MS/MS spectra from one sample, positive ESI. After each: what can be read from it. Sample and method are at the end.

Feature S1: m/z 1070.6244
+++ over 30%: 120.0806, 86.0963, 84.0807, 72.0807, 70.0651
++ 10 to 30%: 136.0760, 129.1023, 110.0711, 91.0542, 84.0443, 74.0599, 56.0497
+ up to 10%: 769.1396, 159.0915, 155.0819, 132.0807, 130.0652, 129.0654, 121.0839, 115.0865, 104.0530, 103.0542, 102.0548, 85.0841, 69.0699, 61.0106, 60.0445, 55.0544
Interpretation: Fragments with one fitting formula: 159.0915 C10H11N2+, 136.0760 C8H10NO+, 132.0807 C9H10N+, 130.0652 C9H8N+, 129.1023 C6H13N2O+, 129.0654 C5H9N2O2+, 120.0806 C8H10N+, 110.0711 C5H8N3+, 102.0548 C4H8NO2+, 91.0542 C7H7+, 86.0963 C5H12N+, 84.0807 C5H10N+, 84.0443 C4H6NO+, 74.0599 C3H8NO+, 72.0807 C4H10N+, 70.0651 C4H8N+, 69.0699 C5H9+, 60.0445 C2H6NO+, 56.0497 C3H6N+, 55.0544 C4H7+. Retention 5.1 min.

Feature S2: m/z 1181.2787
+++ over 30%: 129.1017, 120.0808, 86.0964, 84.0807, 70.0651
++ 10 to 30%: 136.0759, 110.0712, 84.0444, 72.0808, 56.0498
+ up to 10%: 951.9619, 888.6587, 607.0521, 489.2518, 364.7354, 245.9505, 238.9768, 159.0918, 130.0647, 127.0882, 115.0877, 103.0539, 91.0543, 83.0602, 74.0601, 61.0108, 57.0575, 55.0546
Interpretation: Fragments with one fitting formula: 159.0918 C10H11N2+, 136.0759 C8H10NO+, 130.0647 C9H8N+, 120.0808 C8H10N+, 110.0712 C5H8N3+, 103.0539 C8H7+, 91.0543 C7H7+, 86.0964 C5H12N+, 84.0807 C5H10N+, 84.0444 C4H6NO+, 83.0602 C4H7N2+, 74.0601 C3H8NO+, 72.0808 C4H10N+, 70.0651 C4H8N+, 56.0498 C3H6N+, 55.0546 C4H7+. Retention 5.1 min.

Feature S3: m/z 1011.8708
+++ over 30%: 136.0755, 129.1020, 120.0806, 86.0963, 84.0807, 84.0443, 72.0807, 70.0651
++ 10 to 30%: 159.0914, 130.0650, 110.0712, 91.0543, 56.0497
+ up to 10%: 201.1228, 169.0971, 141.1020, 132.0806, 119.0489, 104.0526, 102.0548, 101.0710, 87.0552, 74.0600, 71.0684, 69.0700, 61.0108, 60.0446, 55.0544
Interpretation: Fragments with one fitting formula: 159.0914 C10H11N2+, 132.0806 C9H10N+, 130.0650 C9H8N+, 129.1020 C6H13N2O+, 120.0806 C8H10N+, 110.0712 C5H8N3+, 102.0548 C4H8NO2+, 101.0710 C4H9N2O+, 91.0543 C7H7+, 86.0963 C5H12N+, 84.0807 C5H10N+, 84.0443 C4H6NO+, 74.0600 C3H8NO+, 72.0807 C4H10N+, 70.0651 C4H8N+, 69.0700 C5H9+, 60.0446 C2H6NO+, 56.0497 C3H6N+, 55.0544 C4H7+. Retention 5.1 min.

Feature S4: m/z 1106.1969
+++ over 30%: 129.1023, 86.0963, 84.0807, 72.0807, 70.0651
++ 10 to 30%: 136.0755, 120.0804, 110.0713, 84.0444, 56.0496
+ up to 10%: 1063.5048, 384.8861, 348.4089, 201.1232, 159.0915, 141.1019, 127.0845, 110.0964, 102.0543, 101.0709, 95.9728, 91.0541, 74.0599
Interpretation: Fragments with one fitting formula: 159.0915 C10H11N2+, 136.0755 C8H10NO+, 129.1023 C6H13N2O+, 120.0804 C8H10N+, 110.0964 C7H12N+, 110.0713 C5H8N3+, 102.0543 C4H8NO2+, 101.0709 C4H9N2O+, 91.0541 C7H7+, 86.0963 C5H12N+, 84.0807 C5H10N+, 84.0444 C4H6NO+, 74.0599 C3H8NO+, 72.0807 C4H10N+, 70.0651 C4H8N+, 56.0496 C3H6N+. Retention 5.1 min.

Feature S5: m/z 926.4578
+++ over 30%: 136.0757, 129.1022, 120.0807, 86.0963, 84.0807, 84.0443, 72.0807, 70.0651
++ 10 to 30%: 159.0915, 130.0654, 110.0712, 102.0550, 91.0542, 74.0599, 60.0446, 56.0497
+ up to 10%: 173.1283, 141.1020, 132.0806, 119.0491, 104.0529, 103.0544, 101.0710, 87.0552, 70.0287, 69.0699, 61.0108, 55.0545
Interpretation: Fragments with one fitting formula: 159.0915 C10H11N2+, 136.0757 C8H10NO+, 132.0806 C9H10N+, 130.0654 C9H8N+, 129.1022 C6H13N2O+, 120.0807 C8H10N+, 110.0712 C5H8N3+, 103.0544 C8H7+, 102.0550 C4H8NO2+, 101.0710 C4H9N2O+, 91.0542 C7H7+, 87.0552 C3H7N2O+, 86.0963 C5H12N+, 84.0807 C5H10N+, 84.0443 C4H6NO+, 74.0599 C3H8NO+, 72.0807 C4H10N+, 70.0651 C4H8N+, 70.0287 C3H4NO+, 69.0699 C5H9+, 60.0446 C2H6NO+, 56.0497 C3H6N+, 55.0545 C4H7+. Retention 5.0 min.

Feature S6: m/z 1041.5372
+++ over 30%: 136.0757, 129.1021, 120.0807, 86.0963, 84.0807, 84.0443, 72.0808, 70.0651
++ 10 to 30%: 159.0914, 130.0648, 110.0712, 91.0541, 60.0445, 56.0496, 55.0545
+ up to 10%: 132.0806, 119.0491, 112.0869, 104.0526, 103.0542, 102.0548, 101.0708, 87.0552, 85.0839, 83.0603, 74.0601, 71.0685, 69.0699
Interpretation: Fragments with one fitting formula: 159.0914 C10H11N2+, 136.0757 C8H10NO+, 132.0806 C9H10N+, 130.0648 C9H8N+, 129.1021 C6H13N2O+, 120.0807 C8H10N+, 112.0869 C5H10N3+, 110.0712 C5H8N3+, 103.0542 C8H7+, 102.0548 C4H8NO2+, 101.0708 C4H9N2O+, 91.0541 C7H7+, 87.0552 C3H7N2O+, 86.0963 C5H12N+, 84.0807 C5H10N+, 84.0443 C4H6NO+, 83.0603 C4H7N2+, 74.0601 C3H8NO+, 72.0808 C4H10N+, 70.0651 C4H8N+, 69.0699 C5H9+, 60.0445 C2H6NO+, 56.0496 C3H6N+, 55.0545 C4H7+. Retention 5.1 min.

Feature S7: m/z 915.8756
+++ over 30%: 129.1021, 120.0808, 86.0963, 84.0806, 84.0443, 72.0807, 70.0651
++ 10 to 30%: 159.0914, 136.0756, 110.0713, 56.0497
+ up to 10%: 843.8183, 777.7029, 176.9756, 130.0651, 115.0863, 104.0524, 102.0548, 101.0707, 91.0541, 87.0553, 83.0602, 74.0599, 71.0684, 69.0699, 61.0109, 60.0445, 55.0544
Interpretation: Fragments with one fitting formula: 159.0914 C10H11N2+, 136.0756 C8H10NO+, 130.0651 C9H8N+, 129.1021 C6H13N2O+, 120.0808 C8H10N+, 115.0863 C5H11N2O+, 110.0713 C5H8N3+, 102.0548 C4H8NO2+, 101.0707 C4H9N2O+, 91.0541 C7H7+, 87.0553 C3H7N2O+, 86.0963 C5H12N+, 84.0806 C5H10N+, 84.0443 C4H6NO+, 83.0602 C4H7N2+, 74.0599 C3H8NO+, 72.0807 C4H10N+, 70.0651 C4H8N+, 69.0699 C5H9+, 60.0445 C2H6NO+, 56.0497 C3H6N+, 55.0544 C4H7+. Retention 5.1 min.

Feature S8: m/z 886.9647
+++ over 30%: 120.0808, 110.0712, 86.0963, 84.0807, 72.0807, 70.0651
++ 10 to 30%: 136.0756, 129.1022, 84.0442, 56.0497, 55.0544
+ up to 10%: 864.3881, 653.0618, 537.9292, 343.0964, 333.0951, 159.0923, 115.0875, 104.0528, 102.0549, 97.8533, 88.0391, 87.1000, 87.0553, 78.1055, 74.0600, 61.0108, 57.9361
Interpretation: Fragments with one fitting formula: 136.0756 C8H10NO+, 129.1022 C6H13N2O+, 120.0808 C8H10N+, 110.0712 C5H8N3+, 102.0549 C4H8NO2+, 88.0391 C3H6NO2+, 87.0553 C3H7N2O+, 86.0963 C5H12N+, 84.0807 C5H10N+, 84.0442 C4H6NO+, 74.0600 C3H8NO+, 72.0807 C4H10N+, 70.0651 C4H8N+, 56.0497 C3H6N+, 55.0544 C4H7+. Retention 5.1 min.

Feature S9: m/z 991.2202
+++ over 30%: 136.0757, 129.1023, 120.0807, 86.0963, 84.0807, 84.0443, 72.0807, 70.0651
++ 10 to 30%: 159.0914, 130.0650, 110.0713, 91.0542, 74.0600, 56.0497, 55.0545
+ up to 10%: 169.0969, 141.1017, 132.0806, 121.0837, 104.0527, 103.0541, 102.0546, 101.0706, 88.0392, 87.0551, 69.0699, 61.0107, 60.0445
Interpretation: Fragments with one fitting formula: 159.0914 C10H11N2+, 136.0757 C8H10NO+, 132.0806 C9H10N+, 130.0650 C9H8N+, 129.1023 C6H13N2O+, 120.0807 C8H10N+, 103.0541 C8H7+, 102.0546 C4H8NO2+, 101.0706 C4H9N2O+, 91.0542 C7H7+, 88.0392 C3H6NO2+, 87.0551 C3H7N2O+, 86.0963 C5H12N+, 84.0807 C5H10N+, 84.0443 C4H6NO+, 74.0600 C3H8NO+, 72.0807 C4H10N+, 70.0651 C4H8N+, 69.0699 C5H9+, 60.0445 C2H6NO+, 56.0497 C3H6N+, 55.0545 C4H7+. Retention 5.0 min.

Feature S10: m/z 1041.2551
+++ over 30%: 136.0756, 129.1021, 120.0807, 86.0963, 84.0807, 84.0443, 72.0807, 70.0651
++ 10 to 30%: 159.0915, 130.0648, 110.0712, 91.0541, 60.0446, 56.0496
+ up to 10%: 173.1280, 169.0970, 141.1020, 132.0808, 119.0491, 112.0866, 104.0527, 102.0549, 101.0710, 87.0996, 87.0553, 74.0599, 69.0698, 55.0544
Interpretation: Fragments with one fitting formula: 159.0915 C10H11N2+, 136.0756 C8H10NO+, 132.0808 C9H10N+, 130.0648 C9H8N+, 129.1021 C6H13N2O+, 120.0807 C8H10N+, 112.0866 C5H10N3+, 110.0712 C5H8N3+, 102.0549 C4H8NO2+, 101.0710 C4H9N2O+, 91.0541 C7H7+, 87.0553 C3H7N2O+, 86.0963 C5H12N+, 84.0807 C5H10N+, 84.0443 C4H6NO+, 74.0599 C3H8NO+, 72.0807 C4H10N+, 70.0651 C4H8N+, 69.0698 C5H9+, 60.0446 C2H6NO+, 56.0496 C3H6N+, 55.0544 C4H7+. Retention 5.1 min.

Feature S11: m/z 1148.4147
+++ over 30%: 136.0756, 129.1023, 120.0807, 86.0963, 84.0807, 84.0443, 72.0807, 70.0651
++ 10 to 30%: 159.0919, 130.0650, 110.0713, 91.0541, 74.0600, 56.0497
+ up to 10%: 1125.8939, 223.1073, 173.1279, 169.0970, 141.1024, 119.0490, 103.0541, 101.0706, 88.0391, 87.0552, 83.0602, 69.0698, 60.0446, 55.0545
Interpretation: Fragments with one fitting formula: 169.0970 C8H13N2O2+, 159.0919 C10H11N2+, 141.1024 C7H13N2O+, 136.0756 C8H10NO+, 130.0650 C9H8N+, 129.1023 C6H13N2O+, 120.0807 C8H10N+, 110.0713 C5H8N3+, 103.0541 C8H7+, 101.0706 C4H9N2O+, 91.0541 C7H7+, 88.0391 C3H6NO2+, 87.0552 C3H7N2O+, 86.0963 C5H12N+, 84.0807 C5H10N+, 84.0443 C4H6NO+, 83.0602 C4H7N2+, 74.0600 C3H8NO+, 72.0807 C4H10N+, 70.0651 C4H8N+, 69.0698 C5H9+, 60.0446 C2H6NO+, 56.0497 C3H6N+, 55.0545 C4H7+. Retention 5.0 min.

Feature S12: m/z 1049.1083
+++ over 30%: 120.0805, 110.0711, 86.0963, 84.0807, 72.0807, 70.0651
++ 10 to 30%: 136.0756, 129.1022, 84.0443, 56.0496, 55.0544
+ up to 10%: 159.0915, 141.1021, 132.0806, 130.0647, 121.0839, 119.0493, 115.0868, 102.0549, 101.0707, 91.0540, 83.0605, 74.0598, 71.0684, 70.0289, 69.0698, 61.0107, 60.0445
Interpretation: Fragments with one fitting formula: 159.0915 C10H11N2+, 136.0756 C8H10NO+, 132.0806 C9H10N+, 130.0647 C9H8N+, 129.1022 C6H13N2O+, 120.0805 C8H10N+, 110.0711 C5H8N3+, 102.0549 C4H8NO2+, 101.0707 C4H9N2O+, 91.0540 C7H7+, 86.0963 C5H12N+, 84.0807 C5H10N+, 84.0443 C4H6NO+, 83.0605 C4H7N2+, 74.0598 C3H8NO+, 72.0807 C4H10N+, 70.0651 C4H8N+, 69.0698 C5H9+, 60.0445 C2H6NO+, 56.0496 C3H6N+, 55.0544 C4H7+. Retention 5.0 min.

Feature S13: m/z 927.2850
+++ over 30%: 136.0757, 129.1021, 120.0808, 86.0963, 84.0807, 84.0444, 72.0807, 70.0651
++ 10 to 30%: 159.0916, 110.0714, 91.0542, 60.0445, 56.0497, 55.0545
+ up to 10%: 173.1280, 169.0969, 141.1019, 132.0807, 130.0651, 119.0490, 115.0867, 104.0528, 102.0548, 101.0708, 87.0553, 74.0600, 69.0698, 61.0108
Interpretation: Fragments with one fitting formula: 159.0916 C10H11N2+, 136.0757 C8H10NO+, 132.0807 C9H10N+, 130.0651 C9H8N+, 129.1021 C6H13N2O+, 120.0808 C8H10N+, 115.0867 C5H11N2O+, 102.0548 C4H8NO2+, 101.0708 C4H9N2O+, 91.0542 C7H7+, 87.0553 C3H7N2O+, 86.0963 C5H12N+, 84.0807 C5H10N+, 84.0444 C4H6NO+, 74.0600 C3H8NO+, 72.0807 C4H10N+, 70.0651 C4H8N+, 69.0698 C5H9+, 60.0445 C2H6NO+, 56.0497 C3H6N+, 55.0545 C4H7+. Retention 5.0 min.

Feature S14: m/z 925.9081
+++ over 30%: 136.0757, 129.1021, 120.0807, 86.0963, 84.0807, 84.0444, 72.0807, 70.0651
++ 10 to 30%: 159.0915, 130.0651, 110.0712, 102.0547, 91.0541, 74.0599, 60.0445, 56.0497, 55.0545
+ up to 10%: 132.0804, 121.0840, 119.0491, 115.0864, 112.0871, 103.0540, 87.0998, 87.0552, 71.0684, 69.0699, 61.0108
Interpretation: Fragments with one fitting formula: 159.0915 C10H11N2+, 136.0757 C8H10NO+, 132.0804 C9H10N+, 130.0651 C9H8N+, 129.1021 C6H13N2O+, 120.0807 C8H10N+, 115.0864 C5H11N2O+, 110.0712 C5H8N3+, 103.0540 C8H7+, 102.0547 C4H8NO2+, 91.0541 C7H7+, 87.0552 C3H7N2O+, 86.0963 C5H12N+, 84.0807 C5H10N+, 84.0444 C4H6NO+, 74.0599 C3H8NO+, 72.0807 C4H10N+, 70.0651 C4H8N+, 69.0699 C5H9+, 60.0445 C2H6NO+, 56.0497 C3H6N+, 55.0545 C4H7+. Retention 5.1 min.

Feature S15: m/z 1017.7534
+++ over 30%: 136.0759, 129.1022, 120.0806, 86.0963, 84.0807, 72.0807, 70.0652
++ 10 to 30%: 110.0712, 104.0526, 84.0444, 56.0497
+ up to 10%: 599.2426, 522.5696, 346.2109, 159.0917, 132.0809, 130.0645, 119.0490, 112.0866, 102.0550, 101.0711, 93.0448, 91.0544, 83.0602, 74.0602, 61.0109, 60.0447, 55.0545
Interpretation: Fragments with one fitting formula: 159.0917 C10H11N2+, 136.0759 C8H10NO+, 132.0809 C9H10N+, 130.0645 C9H8N+, 129.1022 C6H13N2O+, 120.0806 C8H10N+, 112.0866 C5H10N3+, 110.0712 C5H8N3+, 102.0550 C4H8NO2+, 101.0711 C4H9N2O+, 93.0448 C5H5N2+, 91.0544 C7H7+, 86.0963 C5H12N+, 84.0807 C5H10N+, 84.0444 C4H6NO+, 83.0602 C4H7N2+, 74.0602 C3H8NO+, 72.0807 C4H10N+, 70.0652 C4H8N+, 60.0447 C2H6NO+, 56.0497 C3H6N+, 55.0545 C4H7+. Retention 5.1 min.

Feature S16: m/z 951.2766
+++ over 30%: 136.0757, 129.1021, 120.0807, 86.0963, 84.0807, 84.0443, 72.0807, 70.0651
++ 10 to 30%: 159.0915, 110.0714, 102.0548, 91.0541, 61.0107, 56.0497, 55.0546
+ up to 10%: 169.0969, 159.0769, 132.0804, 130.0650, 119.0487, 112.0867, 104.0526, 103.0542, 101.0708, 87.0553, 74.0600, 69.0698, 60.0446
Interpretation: Fragments with one fitting formula: 159.0915 C10H11N2+, 136.0757 C8H10NO+, 130.0650 C9H8N+, 129.1021 C6H13N2O+, 120.0807 C8H10N+, 112.0867 C5H10N3+, 103.0542 C8H7+, 102.0548 C4H8NO2+, 101.0708 C4H9N2O+, 91.0541 C7H7+, 87.0553 C3H7N2O+, 86.0963 C5H12N+, 84.0807 C5H10N+, 84.0443 C4H6NO+, 74.0600 C3H8NO+, 72.0807 C4H10N+, 70.0651 C4H8N+, 69.0698 C5H9+, 60.0446 C2H6NO+, 56.0497 C3H6N+, 55.0546 C4H7+. Retention 5.0 min.

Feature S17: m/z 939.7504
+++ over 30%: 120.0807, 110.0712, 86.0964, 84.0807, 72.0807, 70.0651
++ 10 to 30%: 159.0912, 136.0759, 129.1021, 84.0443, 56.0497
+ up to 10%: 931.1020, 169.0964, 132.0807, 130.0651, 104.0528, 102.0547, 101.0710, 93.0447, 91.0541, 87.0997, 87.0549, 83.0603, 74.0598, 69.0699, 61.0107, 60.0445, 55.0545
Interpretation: Fragments with one fitting formula: 159.0912 C10H11N2+, 136.0759 C8H10NO+, 132.0807 C9H10N+, 130.0651 C9H8N+, 129.1021 C6H13N2O+, 120.0807 C8H10N+, 110.0712 C5H8N3+, 101.0710 C4H9N2O+, 93.0447 C5H5N2+, 91.0541 C7H7+, 86.0964 C5H12N+, 84.0807 C5H10N+, 84.0443 C4H6NO+, 83.0603 C4H7N2+, 74.0598 C3H8NO+, 72.0807 C4H10N+, 70.0651 C4H8N+, 60.0445 C2H6NO+, 56.0497 C3H6N+, 55.0545 C4H7+. Retention 5.0 min.

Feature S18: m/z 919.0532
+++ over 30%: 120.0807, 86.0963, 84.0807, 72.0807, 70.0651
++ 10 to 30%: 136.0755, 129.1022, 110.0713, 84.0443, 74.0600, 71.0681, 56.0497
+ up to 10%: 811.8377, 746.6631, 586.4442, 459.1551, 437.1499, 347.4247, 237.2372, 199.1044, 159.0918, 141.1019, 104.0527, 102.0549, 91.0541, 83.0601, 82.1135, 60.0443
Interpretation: Fragments with one fitting formula: 159.0918 C10H11N2+, 136.0755 C8H10NO+, 129.1022 C6H13N2O+, 120.0807 C8H10N+, 110.0713 C5H8N3+, 102.0549 C4H8NO2+, 91.0541 C7H7+, 86.0963 C5H12N+, 84.0807 C5H10N+, 84.0443 C4H6NO+, 83.0601 C4H7N2+, 74.0600 C3H8NO+, 72.0807 C4H10N+, 70.0651 C4H8N+, 60.0443 C2H6NO+, 56.0497 C3H6N+. Retention 5.1 min.

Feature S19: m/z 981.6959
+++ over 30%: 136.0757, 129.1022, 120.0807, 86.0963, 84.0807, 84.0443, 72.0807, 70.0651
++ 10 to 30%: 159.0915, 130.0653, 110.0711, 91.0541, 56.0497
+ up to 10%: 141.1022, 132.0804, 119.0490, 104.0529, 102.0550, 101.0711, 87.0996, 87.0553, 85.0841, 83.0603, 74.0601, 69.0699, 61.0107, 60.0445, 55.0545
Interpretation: Fragments with one fitting formula: 159.0915 C10H11N2+, 141.1022 C7H13N2O+, 136.0757 C8H10NO+, 132.0804 C9H10N+, 130.0653 C9H8N+, 129.1022 C6H13N2O+, 120.0807 C8H10N+, 110.0711 C5H8N3+, 102.0550 C4H8NO2+, 101.0711 C4H9N2O+, 91.0541 C7H7+, 87.0553 C3H7N2O+, 86.0963 C5H12N+, 84.0807 C5H10N+, 84.0443 C4H6NO+, 74.0601 C3H8NO+, 72.0807 C4H10N+, 70.0651 C4H8N+, 69.0699 C5H9+, 60.0445 C2H6NO+, 56.0497 C3H6N+, 55.0545 C4H7+. Retention 5.1 min.

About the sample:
Species: Mus musculus
Instrument: Q Exactive
Run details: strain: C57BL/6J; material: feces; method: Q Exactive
Data set: Hyperglycemic Gut Antibiotic Resilience
